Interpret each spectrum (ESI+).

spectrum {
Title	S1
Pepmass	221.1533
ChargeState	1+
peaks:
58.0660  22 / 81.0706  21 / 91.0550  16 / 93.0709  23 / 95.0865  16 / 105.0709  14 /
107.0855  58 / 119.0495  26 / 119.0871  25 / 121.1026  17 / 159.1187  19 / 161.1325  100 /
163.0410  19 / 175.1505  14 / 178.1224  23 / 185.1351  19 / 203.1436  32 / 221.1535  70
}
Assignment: Ion C14H21O2+, likely [M+H]+ of C14H20O2; structure open. Estimated probability 0.84. Elutes at 4.6 min.
Fragment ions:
- 81.0706: C6H9+
- 91.0550: C7H7+
- 93.0709: C7H9+
- 95.0865: C7H11+
- 105.0709: C8H9+
- 107.0855: C8H11+
- 119.0495: C8H7O+
- 161.1325: C12H17+ (loss of C2H4O2)
- 203.1436: C14H19O+ (loss of H2O)
- 221.1535: precursor

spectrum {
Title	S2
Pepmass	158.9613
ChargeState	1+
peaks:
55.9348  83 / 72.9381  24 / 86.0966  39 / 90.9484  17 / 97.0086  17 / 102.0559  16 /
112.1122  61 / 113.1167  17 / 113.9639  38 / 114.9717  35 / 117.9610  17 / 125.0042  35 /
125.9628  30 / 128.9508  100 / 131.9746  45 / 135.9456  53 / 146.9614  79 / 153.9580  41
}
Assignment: Likely inorganic or metal-containing ion. Estimated probability 0.80. Elutes at 4.6 min.

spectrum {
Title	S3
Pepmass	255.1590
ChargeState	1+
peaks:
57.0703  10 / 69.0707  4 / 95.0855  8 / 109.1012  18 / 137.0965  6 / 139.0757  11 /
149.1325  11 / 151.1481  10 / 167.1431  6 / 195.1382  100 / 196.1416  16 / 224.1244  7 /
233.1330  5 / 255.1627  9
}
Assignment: Ion C14H23O4+, likely [M+H]+ of C14H22O4; structure open. Estimated probability 0.89. Elutes at 4.3 min.
Fragment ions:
- 57.0703: C4H9+
- 69.0707: C5H9+
- 95.0855: C7H11+
- 109.1012: C8H13+
- 137.0965: C9H13O+
- 139.0757: C8H11O2+
- 149.1325: C11H17+
- 151.1481: C11H19+
- 167.1431: C11H19O+ (loss of C3H4O3)
- 195.1382: C12H19O2+ (loss of C2H4O2)

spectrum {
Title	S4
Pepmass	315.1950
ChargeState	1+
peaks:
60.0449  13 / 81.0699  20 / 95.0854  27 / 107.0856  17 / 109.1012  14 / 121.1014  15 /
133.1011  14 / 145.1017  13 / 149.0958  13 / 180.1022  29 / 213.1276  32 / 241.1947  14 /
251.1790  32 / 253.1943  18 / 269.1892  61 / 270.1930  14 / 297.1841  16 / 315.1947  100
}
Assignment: Ion C20H27O3+, likely [M+H]+ of C20H26O3; structure open. Estimated probability 0.71. Elutes at 4.5 min.
Fragment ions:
- 81.0699: C6H9+
- 95.0854: C7H11+
- 107.0856: C8H11+
- 109.1012: C8H13+
- 121.1014: C9H13+
- 133.1011: C10H13+
- 145.1017: C11H13+
- 149.0958: C10H13O+
- 213.1276: C15H17O+
- 241.1947: C18H25+ (loss of C2H2O3)
- 251.1790: C19H23+ (loss of CH2O2 + H2O)
- 253.1943: C19H25+ (loss of CH2O3)
- 269.1892: C19H25O+ (loss of CH2O2)
- 297.1841: C20H25O2+ (loss of H2O)
- 315.1947: precursor

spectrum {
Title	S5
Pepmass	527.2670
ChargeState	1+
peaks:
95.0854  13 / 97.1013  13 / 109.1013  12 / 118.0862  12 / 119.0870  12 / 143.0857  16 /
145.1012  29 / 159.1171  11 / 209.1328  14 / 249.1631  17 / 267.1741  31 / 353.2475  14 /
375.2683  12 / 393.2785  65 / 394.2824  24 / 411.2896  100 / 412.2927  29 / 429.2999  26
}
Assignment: Ion C27H43O8S+, likely [M+H]+ of C27H42O8S; structure open. Class: Steroids and steroid derivatives. Estimated probability 0.76. Elutes at 4.3 min.
Fragment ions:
- 95.0854: C7H11+
- 97.1013: C7H13+
- 109.1013: C8H13+
- 143.0857: C11H11+
- 145.1012: C11H13+
- 159.1171: C12H15+
- 209.1328: C16H17+
- 249.1631: C19H21+
- 267.1741: C19H23O+
- 353.2475: C24H33O2+
- 429.2999: C27H41O4+ (loss of H2O4S)

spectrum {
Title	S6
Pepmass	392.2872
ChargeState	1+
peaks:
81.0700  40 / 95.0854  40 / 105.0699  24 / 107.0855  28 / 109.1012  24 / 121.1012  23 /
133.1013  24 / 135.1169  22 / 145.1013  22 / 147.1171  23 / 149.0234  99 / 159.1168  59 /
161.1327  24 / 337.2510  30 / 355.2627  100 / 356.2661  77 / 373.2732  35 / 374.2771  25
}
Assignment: Ion C24H39O4+, likely [M+H]+ of C24H38O4; structure open. Class: Steroids and steroid derivatives. What was isolated is the M+1 isotope of that ion. Estimated probability 0.76. Elutes at 4.3 min.

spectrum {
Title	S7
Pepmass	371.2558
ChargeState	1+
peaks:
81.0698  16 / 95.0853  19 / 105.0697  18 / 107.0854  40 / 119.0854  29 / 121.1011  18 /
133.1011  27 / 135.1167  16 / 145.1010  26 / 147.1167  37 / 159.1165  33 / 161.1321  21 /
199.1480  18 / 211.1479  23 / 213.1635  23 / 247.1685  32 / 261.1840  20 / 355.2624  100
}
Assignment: Ion formula C24H35O3+; adduct and structure open. Estimated probability 1.00. Elutes at 4.3 min.
Fragment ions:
- 81.0698: C6H9+
- 95.0853: C7H11+
- 105.0697: C8H9+
- 107.0854: C8H11+
- 119.0854: C9H11+
- 121.1011: C9H13+
- 133.1011: C10H13+
- 135.1167: C10H15+
- 145.1010: C11H13+
- 147.1167: C11H15+
- 159.1165: C12H15+
- 161.1321: C12H17+
- 199.1480: C15H19+
- 211.1479: C16H19+
- 213.1635: C16H21+
- 247.1685: C16H23O2+
- 261.1840: C17H25O2+

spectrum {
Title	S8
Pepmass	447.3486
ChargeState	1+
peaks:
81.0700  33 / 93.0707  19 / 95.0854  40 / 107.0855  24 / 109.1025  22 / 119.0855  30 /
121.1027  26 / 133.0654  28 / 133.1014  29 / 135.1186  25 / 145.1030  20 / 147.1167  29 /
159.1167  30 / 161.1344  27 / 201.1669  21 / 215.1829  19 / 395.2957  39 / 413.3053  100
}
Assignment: Tentative composition C28H47O4+. Estimated probability 0.75. Elutes at 4.4 min.
Fragment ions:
- 81.0700: C6H9+
- 93.0707: C7H9+
- 95.0854: C7H11+
- 107.0855: C8H11+
- 119.0855: C9H11+
- 133.0654: C9H9O+
- 133.1014: C10H13+
- 147.1167: C11H15+
- 159.1167: C12H15+
- 395.2957: C27H39O2+ (loss of CH8O2)
- 413.3053: C27H41O3+ (loss of CH6O)

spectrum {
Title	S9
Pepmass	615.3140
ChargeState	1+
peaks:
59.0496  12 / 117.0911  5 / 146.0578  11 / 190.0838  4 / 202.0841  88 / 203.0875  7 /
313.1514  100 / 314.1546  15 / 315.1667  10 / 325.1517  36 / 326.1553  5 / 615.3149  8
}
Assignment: [M+Na]+ of C33H44N4O6; best candidate, uncertain: Urobilinogen, CCC1=C(C)C(Cc2[nH]c(Cc3[nH]c(CC4NC(=O)C(C)=C4CC)c(C)c3CCC(=O)O)c(CCC(=O)O)c2C)NC1=O. Estimated probability 0.56. Elutes at 4.5 min.
Candidates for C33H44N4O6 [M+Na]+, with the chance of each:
- Urobilinogen, CCC1=C(C)C(Cc2[nH]c(Cc3[nH]c(CC4NC(=O)C(C)=C4CC)c(C)c3CCC(=O)O)c(CCC(=O)O)c2C)NC1=O, p=0.56
- CCC1=C(C)C(Cc2[nH]c(Cc3[nH]c(CC4NC(=O)C(CC)=C4C)c(C)c3CCC(=O)O)c(CCC(=O)O)c2C)NC1=O, p=0.16
- none of these, p=0.28
Fragment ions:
- 59.0496: C3H7O+
- 117.0911: C6H13O2+
- 146.0578: C7H9NNaO+
- 190.0838: C9H13NNaO2+
- 202.0841: C10H13NNaO2+
- 615.3149: precursor

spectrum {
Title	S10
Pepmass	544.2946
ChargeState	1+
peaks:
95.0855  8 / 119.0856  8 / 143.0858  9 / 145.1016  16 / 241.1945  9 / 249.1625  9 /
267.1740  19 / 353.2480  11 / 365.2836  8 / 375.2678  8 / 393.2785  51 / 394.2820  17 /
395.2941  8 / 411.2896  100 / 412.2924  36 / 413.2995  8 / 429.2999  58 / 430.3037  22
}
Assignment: Ion formula C27H46NO8S+; adduct and structure open. Elutes at 4.3 min.

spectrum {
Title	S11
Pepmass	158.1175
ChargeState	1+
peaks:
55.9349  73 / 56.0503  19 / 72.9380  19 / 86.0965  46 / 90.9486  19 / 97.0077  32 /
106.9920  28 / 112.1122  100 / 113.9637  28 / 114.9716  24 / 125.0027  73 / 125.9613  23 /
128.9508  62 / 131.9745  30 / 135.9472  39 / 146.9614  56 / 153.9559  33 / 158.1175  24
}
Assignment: Ion C8H16NO2+, likely [M+H]+ of C8H15NO2; structure open. Some main peaks are unassigned, so the spectrum may be mixed. Elutes at 4.6 min.

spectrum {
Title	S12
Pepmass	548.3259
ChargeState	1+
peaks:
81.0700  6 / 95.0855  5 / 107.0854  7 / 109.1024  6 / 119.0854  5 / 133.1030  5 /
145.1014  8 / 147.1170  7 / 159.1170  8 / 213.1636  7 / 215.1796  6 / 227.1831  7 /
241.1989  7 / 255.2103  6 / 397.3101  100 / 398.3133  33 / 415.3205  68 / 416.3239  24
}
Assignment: Ion C27H50NO8S+, likely [M+NH4]+ of C27H46O8S; structure open. Elutes at 4.6 min.

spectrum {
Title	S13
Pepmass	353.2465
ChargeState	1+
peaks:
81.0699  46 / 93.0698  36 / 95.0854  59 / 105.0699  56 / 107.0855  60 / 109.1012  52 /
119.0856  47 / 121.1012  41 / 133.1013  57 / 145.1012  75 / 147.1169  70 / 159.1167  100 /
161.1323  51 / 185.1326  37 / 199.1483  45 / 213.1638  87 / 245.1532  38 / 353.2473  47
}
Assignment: Tentative composition C24H33O2+. This scan alone may not settle the call. Estimated probability 0.85. Elutes at 4.4 min.
Fragment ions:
- 81.0699: C6H9+
- 93.0698: C7H9+
- 95.0854: C7H11+
- 105.0699: C8H9+
- 107.0855: C8H11+
- 109.1012: C8H13+
- 119.0856: C9H11+
- 121.1012: C9H13+
- 133.1013: C10H13+
- 145.1012: C11H13+
- 147.1169: C11H15+
- 159.1167: C12H15+
- 161.1323: C12H17+
- 185.1326: C14H17+
- 199.1483: C15H19+
- 213.1638: C16H21+
- 245.1532: C16H21O2+
- 353.2473: precursor

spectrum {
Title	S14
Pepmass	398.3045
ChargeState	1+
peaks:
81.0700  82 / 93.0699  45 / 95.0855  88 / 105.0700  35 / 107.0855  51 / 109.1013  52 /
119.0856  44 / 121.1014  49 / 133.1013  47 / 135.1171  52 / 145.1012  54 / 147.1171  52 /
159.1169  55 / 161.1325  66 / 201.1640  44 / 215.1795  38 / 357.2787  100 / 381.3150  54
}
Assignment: Tentative composition C26H40NO2+. Estimated probability 0.54. Elutes at 4.6 min.
Fragment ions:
- 81.0700: C6H9+
- 93.0699: C7H9+
- 95.0855: C7H11+
- 105.0700: C8H9+
- 107.0855: C8H11+
- 109.1013: C8H13+
- 119.0856: C9H11+
- 121.1014: C9H13+
- 133.1013: C10H13+
- 135.1171: C10H15+
- 145.1012: C11H13+
- 147.1171: C11H15+
- 159.1169: C12H15+
- 161.1325: C12H17+
- 201.1640: C15H21+
- 215.1795: C16H23+
- 357.2787: C24H37O2+ (loss of C2H3N)

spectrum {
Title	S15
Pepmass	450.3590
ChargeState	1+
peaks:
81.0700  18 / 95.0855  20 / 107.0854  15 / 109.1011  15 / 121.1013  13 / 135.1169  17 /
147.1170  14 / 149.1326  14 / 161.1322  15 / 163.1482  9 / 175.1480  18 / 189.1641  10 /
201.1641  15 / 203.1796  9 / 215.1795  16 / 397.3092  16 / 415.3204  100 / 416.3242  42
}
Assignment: Ion C27H48NO4+, likely [M+NH4]+ of C27H44O4; structure open. Class: Steroids and steroid derivatives. Estimated probability 0.81. Elutes at 4.5 min.
Fragment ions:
- 81.0700: C6H9+
- 95.0855: C7H11+
- 107.0854: C8H11+
- 109.1011: C8H13+
- 121.1013: C9H13+
- 135.1169: C10H15+
- 147.1170: C11H15+
- 149.1326: C11H17+
- 161.1322: C12H17+
- 163.1482: C12H19+
- 175.1480: C13H19+
- 189.1641: C14H21+
- 201.1641: C15H21+
- 203.1796: C15H23+
- 215.1795: C16H23+
- 397.3092: C27H41O2+ (loss of 2 H2O + NH3)
- 415.3204: C27H43O3+ (loss of H2O + NH3)

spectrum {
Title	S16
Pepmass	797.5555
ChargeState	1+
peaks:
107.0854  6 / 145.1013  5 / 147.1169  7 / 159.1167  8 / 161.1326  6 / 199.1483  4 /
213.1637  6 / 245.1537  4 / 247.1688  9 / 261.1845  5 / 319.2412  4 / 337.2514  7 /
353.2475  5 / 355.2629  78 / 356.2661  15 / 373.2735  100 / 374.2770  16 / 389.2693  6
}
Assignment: Small ions: 161.1326 C12H17+, 159.1167 C12H15+, 147.1169 C11H15+, 145.1013 C11H13+, 107.0854 C8H11+. Elutes at 4.4 min.

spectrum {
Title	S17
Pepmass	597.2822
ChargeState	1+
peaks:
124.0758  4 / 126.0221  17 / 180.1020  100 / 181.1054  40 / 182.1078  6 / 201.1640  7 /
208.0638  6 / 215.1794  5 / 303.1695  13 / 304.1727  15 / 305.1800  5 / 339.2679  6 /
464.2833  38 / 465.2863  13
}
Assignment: [M+NH4]+ of C26H45NO9S2; probably Taurochenodeoxycholic acid 3-sulfate, CC(CCC(=O)NCCS(=O)(=O)O)C1CCC2C3C(O)CC4CC(OS(=O)(=O)O)CCC4(C)C3CCC12C or a near isomer. Class: Steroids and steroid derivatives. Estimated probability 0.80. Elutes at 4.5 min.
Candidates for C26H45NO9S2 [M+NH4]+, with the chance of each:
- Taurochenodeoxycholic acid 3-sulfate, CC(CCC(=O)NCCS(=O)(=O)O)C1CCC2C3C(O)CC4CC(OS(=O)(=O)O)CCC4(C)C3CCC12C, p=0.44
- Taurochenodeoxycholic acid 7-sulfate, CC(CCC(=O)NCCS(=O)(=O)O)C1CCC2C3C(OS(=O)(=O)O)CC4CC(O)CCC4(C)C3CCC12C, p=0.08
- taurodeoxycholic acid 3-sulfate, CC(CCC(=O)NCCS(=O)(=O)O)C1CCC2C3CCC4CC(OS(=O)(=O)O)CCC4(C)C3CC(O)C12C, p=0.07
- none of these, p=0.41
Fragment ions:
- 124.0758: C7H10NO+
- 126.0221: C2H8NO3S+
- 180.1020: C10H14NO2+
- 201.1640: C15H21+
- 208.0638: C7H14NO4S+
- 215.1794: C16H23+
- 303.1695: C17H23N2O3+
- 304.1727: C18H26NOS+
- 305.1800: C15H29O4S+
- 339.2679: C24H35O+
- 464.2833: C22H42NO9+

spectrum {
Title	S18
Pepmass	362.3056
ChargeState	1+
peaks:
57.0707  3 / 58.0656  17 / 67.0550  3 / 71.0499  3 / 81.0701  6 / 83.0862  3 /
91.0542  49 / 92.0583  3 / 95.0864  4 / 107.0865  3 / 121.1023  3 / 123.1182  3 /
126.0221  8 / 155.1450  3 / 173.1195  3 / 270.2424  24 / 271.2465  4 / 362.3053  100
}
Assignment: [M]+ of C23H40NO2; probably C[N+](C)(CCCCCCCCCCCCCC(=O)O)Cc1ccccc1 or a near isomer. Estimated probability 0.73. Elutes at 4.4 min.
Candidates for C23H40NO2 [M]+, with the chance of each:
- C[N+](C)(CCCCCCCCCCCCCC(=O)O)Cc1ccccc1, p=0.73
- none of these, p=0.27
Fragment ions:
- 57.0707: C4H9+
- 58.0656: C3H8N+
- 67.0550: C5H7+
- 71.0499: C4H7O+
- 81.0701: C6H9+
- 83.0862: C6H11+
- 91.0542: C7H7+
- 95.0864: C7H11+
- 107.0865: C8H11+
- 270.2424: C16H32NO2+ (loss of C7H8)
- 362.3053: precursor

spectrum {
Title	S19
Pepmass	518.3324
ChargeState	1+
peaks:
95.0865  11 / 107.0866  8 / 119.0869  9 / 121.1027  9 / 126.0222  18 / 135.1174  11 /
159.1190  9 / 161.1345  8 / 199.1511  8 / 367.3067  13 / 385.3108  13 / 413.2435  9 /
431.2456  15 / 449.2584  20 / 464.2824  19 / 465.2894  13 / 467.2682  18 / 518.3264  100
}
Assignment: Small ions: 135.1174 C10H15+, 107.0866 C8H11+, 95.0865 C7H11+. Elutes at 4.5 min.

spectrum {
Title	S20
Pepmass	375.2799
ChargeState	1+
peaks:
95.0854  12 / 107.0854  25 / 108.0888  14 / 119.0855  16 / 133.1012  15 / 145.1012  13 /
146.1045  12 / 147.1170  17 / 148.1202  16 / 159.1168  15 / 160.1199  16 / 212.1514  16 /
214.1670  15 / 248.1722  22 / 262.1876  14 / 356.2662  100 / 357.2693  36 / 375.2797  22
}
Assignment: Small ions: 159.1168 C12H15+, 147.1170 C11H15+, 145.1012 C11H13+, 133.1012 C10H13+, 119.0855 C9H11+, 107.0854 C8H11+, 95.0854 C7H11+. Elutes at 4.4 min.

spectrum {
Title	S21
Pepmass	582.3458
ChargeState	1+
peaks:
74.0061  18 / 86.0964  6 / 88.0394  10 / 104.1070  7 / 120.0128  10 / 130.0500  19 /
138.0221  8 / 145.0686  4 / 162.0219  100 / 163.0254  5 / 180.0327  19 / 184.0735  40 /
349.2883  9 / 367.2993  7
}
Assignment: Formula candidates: C31H52NO7S+, score 0.24. Small ions: 130.0500 C5H8NO3+, 104.1070 C5H14NO+, 88.0394 C3H6NO2+, 86.0964 C5H12N+. Elutes at 4.5 min.

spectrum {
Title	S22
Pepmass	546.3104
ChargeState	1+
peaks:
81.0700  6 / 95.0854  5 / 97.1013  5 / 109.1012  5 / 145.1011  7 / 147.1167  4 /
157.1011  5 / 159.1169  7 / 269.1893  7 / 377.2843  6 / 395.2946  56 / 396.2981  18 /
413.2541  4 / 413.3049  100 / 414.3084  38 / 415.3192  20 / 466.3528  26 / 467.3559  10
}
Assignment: Tentative composition C27H48NO8S+. This scan alone may not settle the call. Elutes at 4.4 min.

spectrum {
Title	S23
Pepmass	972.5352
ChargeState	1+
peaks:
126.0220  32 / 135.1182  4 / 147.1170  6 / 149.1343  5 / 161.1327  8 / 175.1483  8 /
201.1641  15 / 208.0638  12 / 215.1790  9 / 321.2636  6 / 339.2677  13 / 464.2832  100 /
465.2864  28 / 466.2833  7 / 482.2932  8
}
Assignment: Small ions: 161.1327 C12H17+, 147.1170 C11H15+. Elutes at 4.6 min.

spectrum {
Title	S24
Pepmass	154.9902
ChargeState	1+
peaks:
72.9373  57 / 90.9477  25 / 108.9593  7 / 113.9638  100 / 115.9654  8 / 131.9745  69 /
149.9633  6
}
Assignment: Likely inorganic or metal-containing ion. Estimated probability 0.80. Elutes at 4.6 min.

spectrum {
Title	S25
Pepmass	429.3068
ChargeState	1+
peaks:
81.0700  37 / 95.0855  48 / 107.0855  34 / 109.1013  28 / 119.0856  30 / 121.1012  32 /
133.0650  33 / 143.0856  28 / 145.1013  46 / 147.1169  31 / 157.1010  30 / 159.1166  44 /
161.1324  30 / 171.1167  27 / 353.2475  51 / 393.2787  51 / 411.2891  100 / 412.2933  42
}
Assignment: Small ions: 171.1167 C13H15+, 161.1324 C12H17+, 159.1166 C12H15+, 157.1010 C12H13+, 147.1169 C11H15+, 145.1013 C11H13+, 143.0856 C11H11+, 121.1012 C9H13+, 119.0856 C9H11+, 109.1013 C8H13+, 107.0855 C8H11+, 95.0855 C7H11+, 81.0700 C6H9+. Elutes at 4.3 min.

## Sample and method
Species: Mus musculus
Instrument: Q-Exactive
Preparation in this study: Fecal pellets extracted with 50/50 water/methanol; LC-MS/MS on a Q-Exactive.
Treatment: intermittent hypoxia (IHH)
Extract: 50/50 water/methanol
Setting: In chamber
Time: collection 3
Genotype: LDLR knockout
Latitude and longitude as deposited: 32.84 N, 117.26 W
Material: feces
Medium: high-fat diet
Cage: 1
Dose: 8 weeks
Project: Mouse Fecal Metabolites
